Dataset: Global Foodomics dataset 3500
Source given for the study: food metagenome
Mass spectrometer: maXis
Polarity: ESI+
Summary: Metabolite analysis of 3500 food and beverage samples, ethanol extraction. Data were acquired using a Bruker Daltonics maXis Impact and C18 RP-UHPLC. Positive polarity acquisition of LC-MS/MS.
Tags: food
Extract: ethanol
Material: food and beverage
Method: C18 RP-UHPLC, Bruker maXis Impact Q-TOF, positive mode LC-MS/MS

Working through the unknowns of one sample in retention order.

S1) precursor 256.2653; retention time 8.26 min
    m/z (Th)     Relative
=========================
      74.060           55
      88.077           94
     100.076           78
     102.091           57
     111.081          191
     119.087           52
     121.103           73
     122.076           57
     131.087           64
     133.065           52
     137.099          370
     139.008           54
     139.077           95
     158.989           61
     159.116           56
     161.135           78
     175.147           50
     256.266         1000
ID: The ion is C16H34NO+. A better scan would help confirm this.

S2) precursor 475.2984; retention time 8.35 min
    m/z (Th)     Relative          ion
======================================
     109.103           45     C8H13+
     123.044           81
     123.081           78    C8H11O+
     137.060          155
     141.091           47
     151.077           54
     165.052           77
     181.088           74
     193.086           73
     197.080           82
     209.080           75
     237.109           66
     251.048         1000 C12H12O4P+
     252.052           82
     253.056           46
     255.121           65    C20H15+
     307.111          837 C16H20O4P+
     308.112           95
     363.174          678 C20H28O4P+
     364.176          177
     419.238           49 C24H36O4P+ (C4H8 lost)
     473.330           53
ID: Ion C28H44O4P+, likely [M+H]+ of C28H43O4P; structure open. Estimated probability 0.86.
Possible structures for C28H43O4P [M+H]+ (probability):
  0.44 bis(2,4-ditert-butylphenyl) hydrogen phosphate, CC(C)(C)c1ccc(OP(=O)(O)Oc2ccc(C(C)(C)C)cc2C(C)(C)C)c(C(C)(C)C)c1
  0.07 bis(2,6-ditert-butylphenyl) hydrogen phosphate, CC(C)(C)c1cccc(C(C)(C)C)c1OP(=O)(O)Oc1c(C(C)(C)C)cccc1C(C)(C)C
  0.04 bis(4-tert-butylphenyl) 2-ethylhexyl phosphate, CCCCC(CC)COP(=O)(Oc1ccc(C(C)(C)C)cc1)Oc1ccc(C(C)(C)C)cc1
  0.03 CC(C)(C)CC(C)(C)c1ccc(OP(=O)(O)Oc2ccc(C(C)(C)CC(C)(C)C)cc2)cc1
  0.42 none of these

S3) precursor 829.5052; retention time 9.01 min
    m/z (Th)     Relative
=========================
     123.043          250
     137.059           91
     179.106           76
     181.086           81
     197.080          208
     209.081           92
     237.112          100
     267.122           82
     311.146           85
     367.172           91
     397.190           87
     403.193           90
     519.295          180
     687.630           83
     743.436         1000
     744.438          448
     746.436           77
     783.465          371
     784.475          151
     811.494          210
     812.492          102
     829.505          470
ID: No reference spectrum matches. Formula: undetermined. Neutral losses: H2O to 811.494, C2H6O to 783.465.

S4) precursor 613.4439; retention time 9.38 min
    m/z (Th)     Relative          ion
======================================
     123.043           86  C5H8NaO2+
     137.058           42 C6H10NaO2+
     181.086           41 C8H14NaO3+
     195.100           49 C9H16NaO3+
     197.081           88
     209.080          100
     211.096           53 C9H16NaO4+
     221.118           44
     237.112           80
     251.127           55 C12H20NaO4+
     277.216           57
     295.115           41
     295.155           41
     295.228           53
     311.150           59
     317.211          245
     323.148           49
     335.217           41
     595.433          568 C36H60NaO5+ (H2O lost)
     596.436          234
     611.429          775
     613.443         1000  precursor
ID: Tentative composition C36H62NaO6+. A better scan would help confirm this. Estimated probability 0.71.

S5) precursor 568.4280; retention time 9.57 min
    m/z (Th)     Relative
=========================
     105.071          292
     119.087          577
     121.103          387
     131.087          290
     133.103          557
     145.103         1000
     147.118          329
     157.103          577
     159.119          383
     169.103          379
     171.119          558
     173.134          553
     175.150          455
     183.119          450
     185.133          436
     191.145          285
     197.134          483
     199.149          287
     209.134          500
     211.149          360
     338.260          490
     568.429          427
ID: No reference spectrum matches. Formula candidates: C32H58NO7+ (score 0.10, explains 100%). By mass alone: 159.119 C12H15+, 157.103 C12H13+, 121.103 C9H13+, 119.087 C9H11+.

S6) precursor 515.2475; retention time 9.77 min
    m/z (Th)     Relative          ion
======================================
     113.060          157    C6H9O2+
     121.064          206  C6H10NaO+
     123.043         1000  C5H8NaO2+
     123.080          185
     137.059          588 C6H10NaO2+
     165.091          188
     177.089          222 C9H14NaO2+
     179.067          327
     181.086          528
     193.086          322
     195.100          216 C9H16NaO3+
     197.080          348 C8H14NaO4+
     209.083          223
     223.093          391
     235.135          179
     237.111          590 C11H18NaO4+
     253.108          344
     267.118          206
     271.118          199
     283.117          252
     295.153          260 C14H24NaO5+
     513.359          154
ID: Tentative composition C23H40NaO11+. A better scan would help confirm this. Estimated probability 0.72.

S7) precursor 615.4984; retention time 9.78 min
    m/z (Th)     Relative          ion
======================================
      95.086          135     C7H11+
     107.087          101     C8H11+
     109.103          153     C8H13+
     119.087           79     C9H11+
     121.103          164     C9H13+
     135.119          122    C10H15+
     145.102           78    C11H13+
     147.119          103    C11H15+
     149.134          154    C11H17+
     161.134          112    C12H17+
     173.134           97    C13H17+
     261.223          212   C18H29O+
     335.260          353  C21H35O3+
     336.263           91
     337.274          392  C21H37O3+
     338.280          112
     523.454           93 C36H59O2+ (C3H8O3 lost)
     541.461           85 C36H61O3+ (C3H6O2 lost)
     597.488          223 C39H65O4+ (H2O lost)
     598.492          122
     613.445          675
     615.498         1000  precursor
ID: The ion is C39H67O5+. A better scan would help confirm this. Estimated probability 0.95.

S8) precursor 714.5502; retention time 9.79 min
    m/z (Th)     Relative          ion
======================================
     245.227           52    C18H29+
     250.255          104   C17H32N+
     262.255         1000   C18H32N+
     263.258          218
     272.261           72 C16H34NO2+
     280.265          115  C18H34NO+
     504.477           63 C33H62NO2+
     516.478          232 C34H62NO2+
     517.482           92
     518.489           62
     534.488          169 C34H64NO3+
     535.493           69
     696.539           70
ID: Tentatively the lipid HexCer 34:2;O3 (C40H75NO9, [M+H]+). Estimated probability 0.53.

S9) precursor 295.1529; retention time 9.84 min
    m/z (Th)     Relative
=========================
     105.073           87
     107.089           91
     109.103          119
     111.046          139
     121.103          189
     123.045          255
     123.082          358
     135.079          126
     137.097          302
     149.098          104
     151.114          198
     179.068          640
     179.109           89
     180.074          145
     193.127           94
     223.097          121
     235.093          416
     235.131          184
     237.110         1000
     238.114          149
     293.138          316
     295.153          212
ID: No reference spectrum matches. Formula: undetermined. Neutral losses: C2H4O2 to 235.131. By mass alone: 121.103 C9H13+, 109.103 C8H13+.

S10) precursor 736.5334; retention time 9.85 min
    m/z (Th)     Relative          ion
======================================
     123.043          100  C5H8NaO2+
     137.058           65 C6H10NaO2+
     179.069           46 C8H12NaO3+
     179.107           41
     181.084           53 C8H14NaO3+
     195.103           40
     197.080           68 C8H14NaO4+
     209.079           44
     211.097           41
     223.094           54 C10H16NaO4+
     237.112           53
     239.090           35
     253.105           33
     271.118           36
     311.146           34
     323.151           47
     339.142           35
     341.159           36
     351.176           37
     367.176           38
     733.544           33
     736.532         1000  precursor
ID: Tentative composition C40H75NNaO9+. A better scan would help confirm this. Estimated probability 0.76.

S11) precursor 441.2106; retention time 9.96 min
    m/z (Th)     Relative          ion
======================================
     109.102          296     C8H13+
     121.062          205  C6H10NaO+
     123.043         1000  C5H8NaO2+
     125.022          174  C4H6NaO3+
     137.058          383 C6H10NaO2+
     163.076          209
     165.053          168 C7H10NaO3+
     177.093          187  C11H13O2+
     179.068          376 C8H12NaO3+
     179.106          234 C9H16NaO2+
     181.085          353 C8H14NaO3+
     193.086          209 C9H14NaO3+
     195.101          275 C9H16NaO3+
     197.078          249
     209.082          313
     223.096          266 C10H16NaO4+
     237.112          596 C11H18NaO4+
     251.130          199
     283.116          227 C12H20NaO6+
     295.153          195 C14H24NaO5+
     311.152          191
     439.233          255
ID: Ion C20H34NaO9+, likely [M+Na]+ of C20H34O9; structure open. A better scan would help confirm this. Estimated probability 0.74.

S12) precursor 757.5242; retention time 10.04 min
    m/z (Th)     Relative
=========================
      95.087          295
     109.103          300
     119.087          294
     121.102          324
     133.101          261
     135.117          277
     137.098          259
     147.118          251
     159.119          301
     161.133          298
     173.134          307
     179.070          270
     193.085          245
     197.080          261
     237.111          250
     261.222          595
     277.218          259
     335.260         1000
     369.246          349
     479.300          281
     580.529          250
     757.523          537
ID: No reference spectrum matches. Formula: undetermined. By mass alone: 159.119 C12H15+, 109.103 C8H13+, 95.087 C7H11+.

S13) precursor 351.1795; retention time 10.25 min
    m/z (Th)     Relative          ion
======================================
     121.106          109
     123.042          266  C5H8NaO2+
     123.083          224    C8H11O+
     135.118          116    C10H15+
     137.098          117    C9H13O+
     163.075          144 C8H12NaO2+
     165.092          116
     179.069          191 C8H12NaO3+
     181.083          186 C8H14NaO3+
     193.087          242
     223.095          116 C10H16NaO4+
     235.096          570 C11H16NaO4+
     235.132          189 C12H20NaO3+
     237.109          203
     291.121          238 C14H20NaO5+ (C3H8O lost)
     291.160          215 C15H24NaO4+ (C2H4O2 lost)
     293.138         1000
     295.155          135
     307.156          125
     349.165          235
     349.201          295
     351.179          608  precursor
ID: Ion C17H28NaO6+, likely [M+Na]+ of C17H28O6; structure open. Estimated probability 0.80.

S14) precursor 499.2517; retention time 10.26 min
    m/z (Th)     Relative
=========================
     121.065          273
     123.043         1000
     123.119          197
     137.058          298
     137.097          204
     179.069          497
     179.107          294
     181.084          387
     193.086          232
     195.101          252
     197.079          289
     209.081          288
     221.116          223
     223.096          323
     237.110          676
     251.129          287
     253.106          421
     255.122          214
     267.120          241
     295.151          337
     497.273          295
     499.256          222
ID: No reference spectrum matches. Formula: undetermined. By mass alone: 123.119 C9H15+.

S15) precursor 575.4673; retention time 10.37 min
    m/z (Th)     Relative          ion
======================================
      95.086          108     C7H11+
     109.101          151     C8H13+
     113.097          222    C7H13O+
     121.103          101     C9H13+
     123.043          280
     123.081          167    C8H11O+
     123.120           99
     133.102          128    C10H13+
     137.096          125    C9H13O+
     149.134          123    C11H17+
     165.129          278   C11H17O+
     181.087          110  C10H13O3+
     195.102          106  C11H15O3+
     197.081          155  C10H13O4+
     209.081          127
     237.110          136
     249.224          123   C17H29O+
     277.218          712  C18H29O2+
     278.221          133
     295.228         1000  C18H31O3+
     296.231          190
     573.489          238
ID: Ion C36H63O5+, likely [M+H]+ of C36H62O5; structure open. A better scan would help confirm this. Estimated probability 0.70.

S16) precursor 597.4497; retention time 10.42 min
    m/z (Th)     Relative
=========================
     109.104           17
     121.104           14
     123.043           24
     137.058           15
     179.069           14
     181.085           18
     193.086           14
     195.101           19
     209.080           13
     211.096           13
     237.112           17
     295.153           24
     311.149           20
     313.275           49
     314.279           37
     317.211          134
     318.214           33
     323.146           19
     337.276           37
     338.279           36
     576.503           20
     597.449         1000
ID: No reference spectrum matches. Formula: undetermined. By mass alone: 121.104 C9H13+, 109.104 C8H13+.

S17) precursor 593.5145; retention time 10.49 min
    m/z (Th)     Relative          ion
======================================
      81.071           66      C6H9+
      83.087           46     C6H11+
      85.102           45     C6H13+
      95.087          151     C7H11+
     109.102          115     C8H13+
     123.118           74     C9H15+
     133.103           40    C10H13+
     137.133           46    C10H17+
     147.118           42    C11H15+
     239.238           69   C16H31O+
     245.228           86    C18H29+
     257.250           55  C16H33O2+
     263.238          135   C18H31O+
     313.275         1000  C19H37O3+
     314.279          230
     337.276          754  C21H37O3+
     338.279          172
     575.505          229 C37H67O4+ (H2O lost)
     576.507           95
ID: Tentative composition C37H69O5+.

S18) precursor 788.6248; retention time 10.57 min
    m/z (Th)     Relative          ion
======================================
     123.043          108
     123.082           63    C8H11O+
     137.060           56    C8H9O2+
     195.101           76
     209.079           65
     262.254          272   C18H32N+
     263.255           94
     267.122           46    C21H15+
     280.266          398  C18H34NO+
     281.268           75
     298.275          162 C18H36NO2+
     328.321          101 C20H42NO2+
     370.332           48 C22H44NO3+
     397.185           49
     590.553          175 C38H72NO3+
     591.554           90   C42H71O+
     608.562         1000 C38H74NO4+
     609.563          462
     610.569          122
     626.572          416 C38H76NO5+
     627.576          196
     628.580           45
ID: Tentatively the lipid HexCer 38:1;O4 (C44H85NO10, [M+H]+). Estimated probability 0.60.

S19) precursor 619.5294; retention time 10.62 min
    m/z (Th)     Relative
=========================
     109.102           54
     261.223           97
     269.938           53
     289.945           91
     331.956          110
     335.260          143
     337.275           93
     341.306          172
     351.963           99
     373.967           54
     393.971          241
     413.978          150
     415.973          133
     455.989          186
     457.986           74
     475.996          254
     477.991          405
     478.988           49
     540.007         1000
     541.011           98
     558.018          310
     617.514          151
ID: Tentative composition C39H71O5+. Some main peaks are unassigned, so the spectrum may be mixed.

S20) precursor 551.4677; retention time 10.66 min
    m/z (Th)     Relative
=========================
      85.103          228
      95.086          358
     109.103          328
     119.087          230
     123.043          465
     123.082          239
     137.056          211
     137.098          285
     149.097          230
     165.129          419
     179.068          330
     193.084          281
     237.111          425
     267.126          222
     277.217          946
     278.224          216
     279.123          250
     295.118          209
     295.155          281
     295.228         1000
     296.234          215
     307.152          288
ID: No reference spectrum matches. Formula: undetermined. By mass alone: 119.087 C9H11+, 109.103 C8H13+, 85.103 C6H13+.

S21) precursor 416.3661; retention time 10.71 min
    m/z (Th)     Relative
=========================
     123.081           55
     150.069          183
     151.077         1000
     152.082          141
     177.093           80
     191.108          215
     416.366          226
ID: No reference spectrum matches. Formula candidates: C26H46N3O+ (score 0.28, explains 96%).

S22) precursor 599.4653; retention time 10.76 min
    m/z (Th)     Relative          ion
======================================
      97.066           19     C6H9O+
     123.042           51  C5H8NaO2+
     137.058           41 C6H10NaO2+
     179.071           24
     181.085           32 C8H14NaO3+
     193.085           18 C9H14NaO3+
     195.100           14 C9H16NaO3+
     197.079           15 C8H14NaO4+
     209.081           27
     221.116           14 C11H18NaO3+
     237.113           35
     253.103           15
     295.118           17
     295.153           19
     311.148           26
     317.210          125 C18H30NaO3+
     318.216           43
     323.146           18
     329.158           23
     341.161           18
     597.298           17
     599.465         1000  precursor
ID: Tentative composition C36H64NaO5+. A better scan would help confirm this. Estimated probability 0.64.
